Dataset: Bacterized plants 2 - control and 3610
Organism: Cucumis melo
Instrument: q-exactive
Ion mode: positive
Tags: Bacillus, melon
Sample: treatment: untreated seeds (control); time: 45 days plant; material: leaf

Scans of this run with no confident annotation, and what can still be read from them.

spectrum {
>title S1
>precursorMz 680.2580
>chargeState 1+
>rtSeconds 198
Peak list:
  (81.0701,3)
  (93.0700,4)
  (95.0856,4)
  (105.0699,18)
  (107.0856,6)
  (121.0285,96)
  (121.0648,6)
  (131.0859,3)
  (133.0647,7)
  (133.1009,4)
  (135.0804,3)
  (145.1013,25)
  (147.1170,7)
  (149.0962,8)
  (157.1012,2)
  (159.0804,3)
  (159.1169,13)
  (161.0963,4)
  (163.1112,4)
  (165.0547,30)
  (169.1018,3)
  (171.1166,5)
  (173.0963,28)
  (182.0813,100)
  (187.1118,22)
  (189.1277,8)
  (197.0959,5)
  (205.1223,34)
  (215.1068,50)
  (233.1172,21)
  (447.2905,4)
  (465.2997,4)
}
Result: Low-mass fragments fit 159.1169 C12H15+, 149.0962 C10H13O+, 147.1170 C11H15+, 145.1013 C11H13+, 121.0648 C8H9O+, 107.0856 C8H11+, 105.0699 C8H9+. Formula candidates: C32H42NO15+, score 0.21.

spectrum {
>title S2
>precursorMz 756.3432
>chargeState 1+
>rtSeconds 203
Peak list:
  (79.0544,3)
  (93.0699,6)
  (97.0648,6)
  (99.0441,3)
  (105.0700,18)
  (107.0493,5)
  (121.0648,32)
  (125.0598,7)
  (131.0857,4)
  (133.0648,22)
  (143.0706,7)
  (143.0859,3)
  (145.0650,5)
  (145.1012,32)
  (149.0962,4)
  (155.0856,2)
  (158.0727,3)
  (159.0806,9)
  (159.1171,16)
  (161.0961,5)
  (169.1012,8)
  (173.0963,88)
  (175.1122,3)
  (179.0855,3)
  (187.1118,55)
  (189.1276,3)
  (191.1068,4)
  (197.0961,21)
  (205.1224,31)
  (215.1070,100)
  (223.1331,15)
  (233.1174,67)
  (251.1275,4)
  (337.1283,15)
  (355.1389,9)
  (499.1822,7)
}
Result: Ion formula probably C36H54NO16+.
Peak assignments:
93.0699: C7H9+
97.0648: C6H9O+
105.0700: C8H9+
107.0493: C7H7O+
121.0648: C8H9O+
125.0598: C7H9O2+
133.0648: C9H9O+
143.0706: C7H11O3+
145.0650: C10H9O+
145.1012: C11H13+
159.0806: C11H11O+
159.1171: C12H15+
161.0961: C11H13O+
169.1012: C13H13+
173.0963: C12H13O+
187.1118: C13H15O+
197.0961: C14H13O+
205.1224: C13H17O2+
215.1070: C14H15O2+
223.1331: C13H19O3+
233.1174: C14H17O3+
337.1283: C17H21O7+
355.1389: C17H23O8+
499.1822: C23H31O12+

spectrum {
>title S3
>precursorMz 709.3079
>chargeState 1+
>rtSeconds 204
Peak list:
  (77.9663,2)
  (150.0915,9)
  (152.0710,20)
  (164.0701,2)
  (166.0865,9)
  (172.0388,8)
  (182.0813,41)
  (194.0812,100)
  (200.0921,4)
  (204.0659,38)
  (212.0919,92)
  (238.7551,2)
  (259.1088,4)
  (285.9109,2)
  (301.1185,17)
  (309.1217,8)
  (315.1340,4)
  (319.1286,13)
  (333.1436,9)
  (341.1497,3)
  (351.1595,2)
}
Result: Low-mass fragments fit 152.0710 C8H10NO2+, 150.0915 C9H12NO+.

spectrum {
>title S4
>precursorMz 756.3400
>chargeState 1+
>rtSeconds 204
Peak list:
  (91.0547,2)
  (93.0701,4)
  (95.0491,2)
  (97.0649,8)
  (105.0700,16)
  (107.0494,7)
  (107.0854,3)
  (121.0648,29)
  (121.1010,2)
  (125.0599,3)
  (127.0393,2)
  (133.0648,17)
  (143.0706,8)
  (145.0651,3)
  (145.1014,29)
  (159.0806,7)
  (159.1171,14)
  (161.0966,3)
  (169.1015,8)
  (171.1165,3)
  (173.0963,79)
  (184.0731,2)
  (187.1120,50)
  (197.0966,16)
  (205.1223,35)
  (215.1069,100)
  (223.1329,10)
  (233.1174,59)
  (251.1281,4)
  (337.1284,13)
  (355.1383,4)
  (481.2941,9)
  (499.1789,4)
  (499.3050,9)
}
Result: Ion formula probably C36H54NO16+.
Peak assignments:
97.0649: C6H9O+
105.0700: C8H9+
107.0494: C7H7O+
121.0648: C8H9O+
133.0648: C9H9O+
143.0706: C7H11O3+
145.1014: C11H13+
159.0806: C11H11O+
159.1171: C12H15+
169.1015: C13H13+
173.0963: C12H13O+
187.1120: C13H15O+
197.0966: C14H13O+
205.1223: C13H17O2+
215.1069: C14H15O2+
223.1329: C13H19O3+
233.1174: C14H17O3+
337.1284: C17H21O7+
481.2941: C30H41O5+
499.3050: C30H43O6+

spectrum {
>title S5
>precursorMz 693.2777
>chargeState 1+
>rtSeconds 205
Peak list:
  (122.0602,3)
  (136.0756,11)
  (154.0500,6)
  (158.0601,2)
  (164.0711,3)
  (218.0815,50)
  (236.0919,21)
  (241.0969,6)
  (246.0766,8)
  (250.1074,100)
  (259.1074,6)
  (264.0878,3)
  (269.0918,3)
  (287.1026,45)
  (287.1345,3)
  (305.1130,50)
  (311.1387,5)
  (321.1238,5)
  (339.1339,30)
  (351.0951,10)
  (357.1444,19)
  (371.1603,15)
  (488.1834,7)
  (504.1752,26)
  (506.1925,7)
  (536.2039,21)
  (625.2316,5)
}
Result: Ion formula probably C35H41N4O11+. Another ion of the same compound would help confirm this.
Peak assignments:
136.0756: C8H10NO+
154.0500: C7H8NO3+
218.0815: C12H12NO3+
236.0919: C12H14NO4+
241.0969: C14H13N2O2+
246.0766: C13H12NO4+
250.1074: C13H16NO4+
259.1074: C14H15N2O3+
287.1026: C15H15N2O4+
305.1130: C15H17N2O5+
311.1387: C18H19N2O3+
321.1238: C19H17N2O3+
339.1339: C19H19N2O4+
357.1444: C19H21N2O5+
371.1603: C20H23N2O5+
504.1752: C27H26N3O7+
506.1925: C27H28N3O7+
536.2039: C28H30N3O8+
625.2316: C34H33N4O8+ loss of CH8O3

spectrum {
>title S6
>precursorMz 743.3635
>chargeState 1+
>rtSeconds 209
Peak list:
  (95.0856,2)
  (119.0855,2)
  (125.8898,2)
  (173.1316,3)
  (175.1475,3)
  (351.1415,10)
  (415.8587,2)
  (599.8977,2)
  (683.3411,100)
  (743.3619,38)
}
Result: C38H56NaO13+; most likely C38H56O13 as [M+Na]+. No structure assigned. Class: Steroids and steroid derivatives.
Peak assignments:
351.1415: C16H24NaO7+
683.3411: C36H52NaO11+ loss of C2H4O2
743.3619: C38H56NaO13+ precursor
Candidates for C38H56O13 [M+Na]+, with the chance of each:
0.30 Cucurbitacin B 2-O-beta-D-glucoside, CC(=O)OC(C)(C)C=CC(=O)C(C)(O)C1C(O)CC2(C)C3CC=C4C(CC(OC5OC(CO)C(O)C(O)C5O)C(=O)C4(C)C)C3(C)C(=O)CC12C
0.09 CC(=O)OC(C)(C)C=CC(=O)C(C)(O)C1C(OC2OC(CO)C(O)C(O)C2O)CC2(C)C3CC=C4C(CC(O)C(=O)C4(C)C)C3(C)C(=O)CC12C
0.61 other

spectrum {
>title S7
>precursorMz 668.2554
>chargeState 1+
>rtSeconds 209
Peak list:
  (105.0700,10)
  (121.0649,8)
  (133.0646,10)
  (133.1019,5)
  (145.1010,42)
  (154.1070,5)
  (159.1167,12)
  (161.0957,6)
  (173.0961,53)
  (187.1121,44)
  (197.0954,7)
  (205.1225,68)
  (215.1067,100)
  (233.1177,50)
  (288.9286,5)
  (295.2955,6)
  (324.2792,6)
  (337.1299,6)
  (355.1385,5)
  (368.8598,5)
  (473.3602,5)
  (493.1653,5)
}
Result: C31H42NO15+; most likely C31H38O15 as [M+NH4]+. No structure assigned.
Peak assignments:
105.0700: C8H9+
121.0649: C8H9O+
133.0646: C9H9O+
133.1019: C10H13+
145.1010: C11H13+
159.1167: C12H15+
161.0957: C11H13O+
173.0961: C12H13O+
187.1121: C13H15O+
197.0954: C14H13O+
205.1225: C13H17O2+
215.1067: C14H15O2+
233.1177: C14H17O3+
355.1385: C17H23O8+

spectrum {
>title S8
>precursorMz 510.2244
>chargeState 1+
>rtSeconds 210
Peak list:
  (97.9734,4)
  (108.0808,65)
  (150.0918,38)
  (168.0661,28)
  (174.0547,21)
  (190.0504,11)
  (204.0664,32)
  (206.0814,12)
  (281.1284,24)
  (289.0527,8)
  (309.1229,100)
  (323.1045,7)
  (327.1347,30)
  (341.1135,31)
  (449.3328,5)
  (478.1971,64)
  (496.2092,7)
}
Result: Ion formula probably C27H32N3O7+.
Peak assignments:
108.0808: C7H10N+
150.0918: C9H12NO+
168.0661: C8H10NO3+
174.0547: C10H8NO2+
190.0504: C10H8NO3+
204.0664: C11H10NO3+
206.0814: C11H12NO3+
281.1284: C17H17N2O2+
309.1229: C18H17N2O3+
327.1347: C18H19N2O4+
341.1135: C18H17N2O5+
478.1971: C26H28N3O6+ loss of CH4O
496.2092: C26H30N3O7+ loss of CH2

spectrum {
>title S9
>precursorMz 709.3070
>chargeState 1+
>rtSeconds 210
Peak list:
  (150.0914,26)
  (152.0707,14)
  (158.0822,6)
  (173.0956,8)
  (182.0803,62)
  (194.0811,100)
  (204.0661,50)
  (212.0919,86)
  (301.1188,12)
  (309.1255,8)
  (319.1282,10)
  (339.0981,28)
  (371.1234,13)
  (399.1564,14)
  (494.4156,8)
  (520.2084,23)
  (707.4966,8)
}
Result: Low-mass fragments fit 152.0707 C8H10NO2+, 150.0914 C9H12NO+.

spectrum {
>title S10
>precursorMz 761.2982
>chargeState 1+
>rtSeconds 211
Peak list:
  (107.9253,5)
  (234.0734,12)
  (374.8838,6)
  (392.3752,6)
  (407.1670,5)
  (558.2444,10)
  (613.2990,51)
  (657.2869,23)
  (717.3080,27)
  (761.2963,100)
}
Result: C36H50NaO16+; most likely C36H50O16 as [M+Na]+. No structure assigned.
Peak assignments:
407.1670: C19H28NaO8+
657.2869: C33H46NaO12+
717.3080: C35H50NaO14+ loss of CO2
761.2963: C36H50NaO16+ precursor

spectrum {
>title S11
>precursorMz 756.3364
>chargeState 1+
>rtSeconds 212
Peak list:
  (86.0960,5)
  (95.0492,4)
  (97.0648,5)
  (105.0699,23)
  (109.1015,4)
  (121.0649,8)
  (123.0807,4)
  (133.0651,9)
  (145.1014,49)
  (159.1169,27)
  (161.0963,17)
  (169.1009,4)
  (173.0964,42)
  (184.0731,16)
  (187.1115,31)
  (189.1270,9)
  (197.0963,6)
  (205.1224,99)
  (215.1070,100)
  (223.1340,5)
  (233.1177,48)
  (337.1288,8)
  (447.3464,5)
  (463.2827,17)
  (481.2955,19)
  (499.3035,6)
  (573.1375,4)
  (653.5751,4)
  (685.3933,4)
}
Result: Low-mass fragments fit 159.1169 C12H15+, 145.1014 C11H13+, 121.0649 C8H9O+, 105.0699 C8H9+. Formula candidates: C41H51NNaO11+, score 0.18.

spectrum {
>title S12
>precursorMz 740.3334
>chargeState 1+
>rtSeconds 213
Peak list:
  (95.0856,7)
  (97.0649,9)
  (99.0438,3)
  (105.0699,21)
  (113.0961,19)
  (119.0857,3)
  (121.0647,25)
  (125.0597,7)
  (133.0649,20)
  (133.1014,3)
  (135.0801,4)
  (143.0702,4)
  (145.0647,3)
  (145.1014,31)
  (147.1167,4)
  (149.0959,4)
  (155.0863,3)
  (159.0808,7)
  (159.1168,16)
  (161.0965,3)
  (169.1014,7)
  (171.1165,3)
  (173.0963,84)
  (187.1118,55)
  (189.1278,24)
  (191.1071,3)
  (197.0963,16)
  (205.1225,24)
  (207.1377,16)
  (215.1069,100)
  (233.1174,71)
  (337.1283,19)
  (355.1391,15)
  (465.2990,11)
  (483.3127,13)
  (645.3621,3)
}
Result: Formula candidates: C32H54NO18+, score 0.87. The first would be C32H50O18 as [M+NH4]+. Assuming C32H54NO18+: main product ions: 483.3127 C30H43O5+, 465.2990 C30H41O4+, 355.1391 C17H23O8+, 337.1283 C17H21O7+, 233.1174 C14H17O3+, 215.1069 C14H15O2+, 207.1377 C13H19O2+, 205.1225 C13H17O2+, 197.0963 C14H13O+, 189.1278 C13H17O+, 187.1118 C13H15O+, 173.0963 C12H13O+, 169.1014 C13H13+, 159.1168 C12H15+, 159.0808 C11H11O+, 145.1014 C11H13+, 133.0649 C9H9O+, 125.0597 C7H9O2+, 121.0647 C8H9O+, 113.0961 C7H13O+, 105.0699 C8H9+, 97.0649 C6H9O+, 95.0856 C7H11+.

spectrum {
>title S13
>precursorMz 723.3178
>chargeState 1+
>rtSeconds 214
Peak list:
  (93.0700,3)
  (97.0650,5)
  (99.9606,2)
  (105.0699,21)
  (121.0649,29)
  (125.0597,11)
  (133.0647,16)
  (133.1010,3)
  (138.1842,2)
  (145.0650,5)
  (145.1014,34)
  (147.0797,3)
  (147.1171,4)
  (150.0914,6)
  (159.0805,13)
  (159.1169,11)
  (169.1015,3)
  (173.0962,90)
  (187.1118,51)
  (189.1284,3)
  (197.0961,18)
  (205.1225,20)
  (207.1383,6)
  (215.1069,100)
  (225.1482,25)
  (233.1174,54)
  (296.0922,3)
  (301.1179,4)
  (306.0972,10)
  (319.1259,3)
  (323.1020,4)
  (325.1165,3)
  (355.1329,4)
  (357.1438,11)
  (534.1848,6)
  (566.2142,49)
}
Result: Low-mass fragments fit 159.1169 C12H15+, 150.0914 C9H12NO+, 145.1014 C11H13+, 125.0597 C7H9O2+, 121.0649 C8H9O+, 105.0699 C8H9+.

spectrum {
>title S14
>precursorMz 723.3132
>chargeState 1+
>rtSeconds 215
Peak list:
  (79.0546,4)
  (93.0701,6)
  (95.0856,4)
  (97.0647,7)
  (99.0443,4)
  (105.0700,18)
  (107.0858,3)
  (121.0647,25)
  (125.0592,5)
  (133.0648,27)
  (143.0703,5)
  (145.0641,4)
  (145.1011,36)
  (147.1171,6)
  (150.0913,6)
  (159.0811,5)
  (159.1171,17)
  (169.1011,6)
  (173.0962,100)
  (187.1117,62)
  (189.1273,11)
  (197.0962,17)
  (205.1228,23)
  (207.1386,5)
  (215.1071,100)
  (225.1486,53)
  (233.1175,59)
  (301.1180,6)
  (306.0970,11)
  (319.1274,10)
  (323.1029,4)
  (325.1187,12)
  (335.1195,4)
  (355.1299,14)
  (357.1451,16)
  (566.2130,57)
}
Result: Low-mass fragments fit 169.1011 C13H13+, 159.1171 C12H15+, 150.0913 C9H12NO+, 147.1171 C11H15+, 145.1011 C11H13+, 121.0647 C8H9O+, 105.0700 C8H9+, 97.0647 C6H9O+, 93.0701 C7H9+. Formula candidates: C38H47N2O12+, score 0.17.

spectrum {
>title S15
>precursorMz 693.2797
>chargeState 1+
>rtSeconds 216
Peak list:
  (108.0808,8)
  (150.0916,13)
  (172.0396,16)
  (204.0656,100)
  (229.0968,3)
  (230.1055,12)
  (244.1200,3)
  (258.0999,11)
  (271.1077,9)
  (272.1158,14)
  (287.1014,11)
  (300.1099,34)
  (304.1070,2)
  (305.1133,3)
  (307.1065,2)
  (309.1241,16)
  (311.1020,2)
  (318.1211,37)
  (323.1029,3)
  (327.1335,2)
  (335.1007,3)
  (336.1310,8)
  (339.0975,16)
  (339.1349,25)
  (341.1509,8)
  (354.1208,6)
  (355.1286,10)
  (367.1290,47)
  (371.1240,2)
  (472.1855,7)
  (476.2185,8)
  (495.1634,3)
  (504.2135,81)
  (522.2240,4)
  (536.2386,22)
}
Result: Low-mass fragments fit 150.0916 C9H12NO+, 108.0808 C7H10N+.

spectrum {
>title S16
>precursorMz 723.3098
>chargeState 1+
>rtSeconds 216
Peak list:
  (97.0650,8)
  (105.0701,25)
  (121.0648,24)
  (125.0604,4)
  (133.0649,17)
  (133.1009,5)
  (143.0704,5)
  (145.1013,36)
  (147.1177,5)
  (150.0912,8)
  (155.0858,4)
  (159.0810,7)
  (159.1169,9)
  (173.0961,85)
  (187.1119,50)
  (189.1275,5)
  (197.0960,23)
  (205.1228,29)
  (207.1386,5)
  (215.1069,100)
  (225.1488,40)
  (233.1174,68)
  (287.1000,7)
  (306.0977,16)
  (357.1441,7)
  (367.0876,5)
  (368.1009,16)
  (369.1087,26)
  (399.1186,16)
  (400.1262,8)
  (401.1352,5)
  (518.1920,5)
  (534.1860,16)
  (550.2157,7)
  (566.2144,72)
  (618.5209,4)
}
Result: Low-mass fragments fit 159.1169 C12H15+, 145.1013 C11H13+, 133.1009 C10H13+, 121.0648 C8H9O+, 105.0701 C8H9+, 97.0650 C6H9O+.
